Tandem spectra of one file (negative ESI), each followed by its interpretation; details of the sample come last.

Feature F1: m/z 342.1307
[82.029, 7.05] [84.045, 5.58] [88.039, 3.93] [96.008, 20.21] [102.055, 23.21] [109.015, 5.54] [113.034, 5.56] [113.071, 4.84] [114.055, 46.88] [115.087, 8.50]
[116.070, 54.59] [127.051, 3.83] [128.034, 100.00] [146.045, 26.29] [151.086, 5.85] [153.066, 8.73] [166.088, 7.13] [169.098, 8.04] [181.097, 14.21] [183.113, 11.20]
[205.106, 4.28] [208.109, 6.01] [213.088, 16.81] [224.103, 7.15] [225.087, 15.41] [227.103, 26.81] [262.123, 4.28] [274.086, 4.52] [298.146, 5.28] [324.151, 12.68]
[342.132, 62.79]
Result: Candidate ion formulas, none certain: C14H20N3O7-, score 0.59. Top candidate: [M-H]- of C14H21N3O7. Under C14H20N3O7-: fragments: 227.103 C10H15N2O4-, 225.087 C10H13N2O4-, 224.103 C10H14N3O3-, 213.088 C9H13N2O4-, 205.106 C9H17O5-, 183.113 C9H15N2O2-, 181.097 C9H13N2O2-, 169.098 C8H13N2O2-, 153.066 C7H9N2O2-, 151.086 C8H11N2O-, 146.045 C5H8NO4-, 128.034 C5H6NO3-, 116.070 C5H10NO2-, 115.087 C5H11N2O-, 114.055 C5H8NO2-, 113.071 C5H9N2O-, 113.034 C4H5N2O2-, 102.055 C4H8NO2-, 96.008 C4H2NO2-, 84.045 C4H6NO-, 82.029 C4H4NO-. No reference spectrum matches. The spectrum may be mixed. tR 2.5 min. Energy setting: 40.

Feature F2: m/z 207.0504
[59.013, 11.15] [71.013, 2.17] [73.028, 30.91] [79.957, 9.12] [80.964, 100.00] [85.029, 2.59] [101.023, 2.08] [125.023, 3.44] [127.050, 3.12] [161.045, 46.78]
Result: Composition C7H11O7-; not identified further. tR 2.5 min. Energy setting: 40.

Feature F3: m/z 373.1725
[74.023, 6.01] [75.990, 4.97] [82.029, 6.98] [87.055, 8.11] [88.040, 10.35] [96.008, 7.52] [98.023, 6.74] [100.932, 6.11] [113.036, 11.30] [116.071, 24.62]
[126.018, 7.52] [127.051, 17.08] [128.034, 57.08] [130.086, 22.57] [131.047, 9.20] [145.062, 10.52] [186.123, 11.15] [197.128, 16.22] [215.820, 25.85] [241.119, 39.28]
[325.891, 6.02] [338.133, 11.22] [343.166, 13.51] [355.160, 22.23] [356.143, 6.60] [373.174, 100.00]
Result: Neutral losses: NH3 to 356.143, H2O to 355.160, H2O + NH3 to 338.133. By mass alone: 128.034 C5H6NO3-, 116.071 C5H10NO2-, 96.008 C4H2NO2-, 88.040 C3H6NO2-, 87.055 C3H7N2O-, 74.023 C2H4NO2-. Formula: undetermined. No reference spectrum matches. tR 2.5 min. Energy setting: 40.

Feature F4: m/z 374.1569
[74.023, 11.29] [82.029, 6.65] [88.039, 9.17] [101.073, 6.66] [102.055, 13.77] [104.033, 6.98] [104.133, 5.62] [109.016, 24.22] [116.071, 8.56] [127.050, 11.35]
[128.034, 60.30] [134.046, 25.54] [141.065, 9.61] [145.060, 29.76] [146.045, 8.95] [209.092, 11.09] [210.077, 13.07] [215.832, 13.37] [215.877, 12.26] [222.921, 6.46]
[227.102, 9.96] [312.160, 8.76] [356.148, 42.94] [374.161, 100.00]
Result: By mass alone: 145.060 C5H9N2O3-, 128.034 C5H6NO3-, 116.071 C5H10NO2-, 104.033 C3H6NO3-, 102.055 C4H8NO2-, 88.039 C3H6NO2-, 74.023 C2H4NO2-. Often a marker: 74.023 (glycinate); isomers are possible. Formula: undetermined. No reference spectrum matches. tR 2.5 min. Energy setting: 40.

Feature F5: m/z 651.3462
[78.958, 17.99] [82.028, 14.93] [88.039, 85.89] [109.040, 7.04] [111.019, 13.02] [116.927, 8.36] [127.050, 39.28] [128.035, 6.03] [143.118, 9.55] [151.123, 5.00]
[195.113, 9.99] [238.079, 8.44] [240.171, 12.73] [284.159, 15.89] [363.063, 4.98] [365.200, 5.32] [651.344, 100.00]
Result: By mass alone: 151.123 C9H15N2-, 88.039 C3H6NO2-. Formula: undetermined. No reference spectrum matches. tR 2.5 min. Energy setting: 40.

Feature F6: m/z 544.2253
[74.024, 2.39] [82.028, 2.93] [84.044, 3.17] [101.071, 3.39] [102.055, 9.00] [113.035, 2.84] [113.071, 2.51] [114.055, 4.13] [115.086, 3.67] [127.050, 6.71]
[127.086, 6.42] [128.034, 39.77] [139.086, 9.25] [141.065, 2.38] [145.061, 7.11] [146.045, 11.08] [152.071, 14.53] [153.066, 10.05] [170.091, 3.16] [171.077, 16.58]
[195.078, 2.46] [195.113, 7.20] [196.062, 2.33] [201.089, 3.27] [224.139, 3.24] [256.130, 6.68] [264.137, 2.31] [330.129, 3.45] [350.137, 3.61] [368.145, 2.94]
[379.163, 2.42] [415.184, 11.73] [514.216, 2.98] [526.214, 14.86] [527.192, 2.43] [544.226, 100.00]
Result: Neutral losses: H2O to 526.214. By mass alone: 128.034 C5H6NO3-, 115.086 C5H11N2O-, 114.055 C5H8NO2-, 113.071 C5H9N2O-, 102.055 C4H8NO2-, 101.071 C4H9N2O-, 74.024 C2H4NO2-. Candidate ion formulas, none certain: C22H34N5O11-, score 0.29. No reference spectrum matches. tR 2.5 min. Energy setting: 40.

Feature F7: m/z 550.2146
[74.024, 6.25] [C2H4NO2-] [78.958, 8.17] [87.055, 4.77] [C3H7N2O-] [96.008, 16.33] [C4H2NO2-] [96.968, 3.61] [98.023, 8.80] [C4H4NO2-] [110.023, 7.87] [C5H4NO2-] [113.035, 25.59] [C4H5N2O2-] [114.055, 11.30] [C5H8NO2-] [119.049, 10.24] [C8H7O-]
[123.055, 4.25] [C6H7N2O-] [124.039, 9.38] [C6H6NO2-] [127.051, 5.28] [C5H7N2O2-] [127.087, 7.01] [C6H11N2O-] [128.034, 3.97] [C5H6NO3-] [131.046, 7.34] [C4H7N2O3-] [139.087, 13.82] [C7H11N2O-] [153.066, 15.58] [C7H9N2O2-] [163.050, 9.52] [C8H7N2O2-] [167.045, 4.64] [C7H7N2O3-]
[171.077, 38.50] [C7H11N2O3-] [181.062, 3.76] [C8H9N2O3-] [196.108, 3.70] [C9H14N3O2-] [201.088, 6.70] [202.049, 5.98] [C11H8NO3-] [224.102, 5.83] [C10H14N3O3-] [225.050, 3.13] [C9H9N2O5-] [259.109, 3.39] [278.112, 3.36] [C13H16N3O4-] [435.187, 15.97] [C20H27N4O7- (C4H5NO3 lost)]
[463.177, 3.36] [C21H27N4O8- (C3H5NO2 lost)] [485.165, 5.73] [C23H25N4O8- (CH7NO2 lost)] [515.176, 11.80] [C24H27N4O9- (H2O + NH3 lost)] [532.203, 19.43] [C24H30N5O9- (H2O lost)] [533.187, 5.19] [C24H29N4O10- (NH3 lost)] [550.215, 100.00] [precursor]
Result: [M-H]- of C24H33N5O10; a weak lead is CC(NC(=O)C(N)CC(=O)O)C(=O)NC(Cc1ccc(O)cc1)C(=O)N1CCCC1C(=O)NC(CO)C(=O)O or something close to it. Confidence 0.51. tR 2.5 min. Energy setting: 40.
Candidates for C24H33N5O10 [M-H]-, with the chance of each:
  0.36 CC(NC(=O)C(N)CC(=O)O)C(=O)NC(Cc1ccc(O)cc1)C(=O)N1CCCC1C(=O)NC(CO)C(=O)O
  0.64 other

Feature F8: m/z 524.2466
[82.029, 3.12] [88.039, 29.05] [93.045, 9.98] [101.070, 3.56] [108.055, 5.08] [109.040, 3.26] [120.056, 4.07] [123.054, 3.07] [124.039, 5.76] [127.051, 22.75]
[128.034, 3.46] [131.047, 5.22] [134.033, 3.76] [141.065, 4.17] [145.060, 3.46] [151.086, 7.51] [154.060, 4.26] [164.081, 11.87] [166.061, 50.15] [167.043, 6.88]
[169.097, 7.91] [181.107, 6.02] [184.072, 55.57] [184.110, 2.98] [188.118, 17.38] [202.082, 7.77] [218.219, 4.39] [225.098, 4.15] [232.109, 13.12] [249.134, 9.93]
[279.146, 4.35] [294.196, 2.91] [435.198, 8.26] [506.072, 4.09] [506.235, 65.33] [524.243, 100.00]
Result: Neutral losses: H2O to 506.235. By mass alone: 145.060 C5H9N2O3-, 128.034 C5H6NO3-, 101.070 C4H9N2O-, 88.039 C3H6NO2-. Formula: undetermined. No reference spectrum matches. tR 2.5 min. Energy setting: 40.
